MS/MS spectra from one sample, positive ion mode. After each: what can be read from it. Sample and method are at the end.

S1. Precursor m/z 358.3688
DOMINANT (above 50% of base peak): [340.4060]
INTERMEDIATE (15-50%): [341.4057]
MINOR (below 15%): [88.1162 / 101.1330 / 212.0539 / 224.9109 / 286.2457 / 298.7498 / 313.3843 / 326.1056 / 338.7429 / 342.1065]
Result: Best ion formula, uncertain: C22H48NO2+. Elutes at 28.7 min.

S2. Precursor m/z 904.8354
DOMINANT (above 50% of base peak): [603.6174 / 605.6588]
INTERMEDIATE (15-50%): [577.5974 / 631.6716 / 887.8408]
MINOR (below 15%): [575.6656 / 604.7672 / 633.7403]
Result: Best ion formula, uncertain: C57H110NO6+. Elutes at 28.8 min.

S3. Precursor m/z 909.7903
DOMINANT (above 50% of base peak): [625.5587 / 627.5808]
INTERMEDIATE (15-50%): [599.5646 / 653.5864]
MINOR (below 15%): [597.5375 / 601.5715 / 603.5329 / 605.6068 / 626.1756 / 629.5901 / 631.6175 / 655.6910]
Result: The ion is C57H106NaO6+. This scan alone may not settle the call. Elutes at 28.8 min.

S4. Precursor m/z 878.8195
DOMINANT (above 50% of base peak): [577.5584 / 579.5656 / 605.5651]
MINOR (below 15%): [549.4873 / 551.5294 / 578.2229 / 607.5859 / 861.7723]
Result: Best ion formula, uncertain: C55H108NO6+. Elutes at 28.8 min.

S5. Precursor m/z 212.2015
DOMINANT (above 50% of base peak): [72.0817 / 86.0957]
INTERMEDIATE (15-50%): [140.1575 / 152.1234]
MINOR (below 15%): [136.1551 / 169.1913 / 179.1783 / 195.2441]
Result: C13H26NO+; most likely C13H25NO as [M+H]+. No structure assigned. Elutes at 28.8 min.

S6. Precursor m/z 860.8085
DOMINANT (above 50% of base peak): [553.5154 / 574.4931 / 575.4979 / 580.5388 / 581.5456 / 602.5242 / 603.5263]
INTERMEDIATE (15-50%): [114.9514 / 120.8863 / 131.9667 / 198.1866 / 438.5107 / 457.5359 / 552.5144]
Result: Best ion formula, uncertain: C55H106NO5+. This scan alone may not settle the call. Elutes at 28.8 min.

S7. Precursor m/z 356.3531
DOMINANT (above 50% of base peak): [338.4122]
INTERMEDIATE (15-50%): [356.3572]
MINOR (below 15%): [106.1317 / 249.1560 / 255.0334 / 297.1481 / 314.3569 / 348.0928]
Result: Best ion formula, uncertain: C22H46NO2+. Some main peaks are unassigned, so the spectrum may be mixed. Elutes at 28.9 min.

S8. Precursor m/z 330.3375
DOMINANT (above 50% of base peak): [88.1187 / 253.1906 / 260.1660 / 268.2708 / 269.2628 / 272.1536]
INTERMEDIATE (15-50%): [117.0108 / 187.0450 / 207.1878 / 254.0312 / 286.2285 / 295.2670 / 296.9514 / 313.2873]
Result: Best ion formula, uncertain: C20H44NO2+. Some main peaks are unassigned, so the spectrum may be mixed. Elutes at 29.0 min.

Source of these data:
Organism: Homo sapiens
Instrument: LTQ Orbitrap Velos
Strain: HEK293T
Time: 48 h
Material: cells
Treatment: viral protein orf9b plasmid
Project: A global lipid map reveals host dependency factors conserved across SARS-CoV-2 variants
